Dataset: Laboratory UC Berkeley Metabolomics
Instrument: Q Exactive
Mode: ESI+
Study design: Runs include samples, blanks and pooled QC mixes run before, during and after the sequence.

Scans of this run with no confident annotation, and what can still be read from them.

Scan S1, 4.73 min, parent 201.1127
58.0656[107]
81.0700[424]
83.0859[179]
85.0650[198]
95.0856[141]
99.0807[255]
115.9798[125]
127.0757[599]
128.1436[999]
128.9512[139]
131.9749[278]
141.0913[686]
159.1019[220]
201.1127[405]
Ion formula C10H17O4+; adduct and structure open.
Fragment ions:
  m/z 81.0700 C6H9+ (C4H8O4 lost)
  m/z 83.0859 C6H11+ (C4H6O4 lost)
  m/z 85.0650 C5H9O+ (C5H8O3 lost)
  m/z 95.0856 C7H11+ (C3H6O4 lost)
  m/z 99.0807 C6H11O+ (C4H6O3 lost)
  m/z 127.0757 C7H11O2+ (C3H6O2 lost)
  m/z 141.0913 C8H13O2+ (C2H4O2 lost)
  m/z 159.1019 C8H15O3+ (C2H2O lost)
  m/z 201.1127 C10H17O4+ (precursor)

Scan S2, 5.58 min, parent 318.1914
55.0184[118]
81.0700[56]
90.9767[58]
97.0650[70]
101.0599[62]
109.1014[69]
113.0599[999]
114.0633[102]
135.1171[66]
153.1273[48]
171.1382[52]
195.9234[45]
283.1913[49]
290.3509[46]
Ion C15H28NO6+, likely [M+NH4]+ of C15H24O6; structure open.
Fragment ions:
  m/z 55.0184 C3H3O+
  m/z 81.0700 C6H9+
  m/z 97.0650 C6H9O+
  m/z 101.0599 C5H9O2+
  m/z 109.1014 C8H13+
  m/z 113.0599 C6H9O2+
  m/z 135.1171 C10H15+ (C5H13NO6 lost)
  m/z 153.1273 C10H17O+ (C5H11NO5 lost)
  m/z 171.1382 C10H19O2+ (C5H9NO4 lost)
Ranked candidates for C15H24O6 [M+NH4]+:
  2-[2-(2-prop-2-enoyloxypropoxy)propoxy]propyl prop-2-enoate, C=CC(=O)OCC(C)OCC(C)OCC(C)OC(=O)C=C 22%
  C=CC(=O)OCC(C)OCC(C)OC(C)COC(=O)C=C 17%
  C=CC(=O)OC(C)COCC(C)OCC(C)OC(=O)C=C 10%
  3-[3-(3-prop-2-enoyloxypropoxy)propoxy]propyl prop-2-enoate, C=CC(=O)OCCCOCCCOCCCOC(=O)C=C 4%
  something else 47%

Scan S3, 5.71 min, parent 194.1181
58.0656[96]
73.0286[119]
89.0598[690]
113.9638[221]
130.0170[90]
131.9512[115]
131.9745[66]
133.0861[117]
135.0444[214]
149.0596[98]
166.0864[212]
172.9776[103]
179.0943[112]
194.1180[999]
Ion formula probably C11H16NO2+. This spectrum alone may not be enough to confirm it.
Fragment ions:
  m/z 58.0656 C3H8N+ (C8H8O2 lost)
  m/z 73.0286 C3H5O2+ (C8H11N lost)
  m/z 135.0444 C8H7O2+ (C3H9N lost)
  m/z 149.0596 C9H9O2+ (C2H7N lost)
  m/z 166.0864 C9H12NO2+ (C2H4 lost)
  m/z 179.0943 C10H13NO2+•
  m/z 194.1180 C11H16NO2+ (precursor)

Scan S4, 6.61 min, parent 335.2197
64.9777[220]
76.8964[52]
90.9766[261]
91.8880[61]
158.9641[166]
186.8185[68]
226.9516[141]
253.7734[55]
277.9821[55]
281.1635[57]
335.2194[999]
Ion formula C18H32NaO4+; adduct and structure open. Another ion of the same compound would help confirm this.

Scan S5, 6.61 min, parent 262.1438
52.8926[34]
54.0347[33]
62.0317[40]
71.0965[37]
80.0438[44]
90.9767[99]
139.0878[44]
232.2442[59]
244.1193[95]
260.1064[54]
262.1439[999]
Ion formula probably C15H20NO3+.

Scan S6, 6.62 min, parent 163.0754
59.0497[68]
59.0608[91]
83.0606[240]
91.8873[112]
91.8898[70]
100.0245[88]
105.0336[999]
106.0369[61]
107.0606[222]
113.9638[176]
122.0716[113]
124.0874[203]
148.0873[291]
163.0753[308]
Ion formula C10H11O2+; adduct and structure open. May be an in-source fragment.

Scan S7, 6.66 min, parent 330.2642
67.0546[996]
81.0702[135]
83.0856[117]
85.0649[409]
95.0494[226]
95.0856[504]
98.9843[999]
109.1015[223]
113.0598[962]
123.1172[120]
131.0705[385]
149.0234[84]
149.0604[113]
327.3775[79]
Ion C18H36NO4+, likely [M+NH4]+ of C18H32O4; structure open.
Fragment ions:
  m/z 67.0546 C5H7+
  m/z 81.0702 C6H9+
  m/z 83.0856 C6H11+
  m/z 85.0649 C5H9O+
  m/z 95.0494 C6H7O+
  m/z 95.0856 C7H11+
  m/z 109.1015 C8H13+
  m/z 113.0598 C6H9O2+
  m/z 123.1172 C9H15+
  m/z 131.0705 C6H11O3+ (C12H25NO lost)
  m/z 149.0604 C9H9O2+ (C9H27NO2 lost)

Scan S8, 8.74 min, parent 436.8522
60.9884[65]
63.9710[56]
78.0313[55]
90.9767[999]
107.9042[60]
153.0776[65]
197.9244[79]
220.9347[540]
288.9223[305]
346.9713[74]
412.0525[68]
Likely inorganic or metal-containing ion.
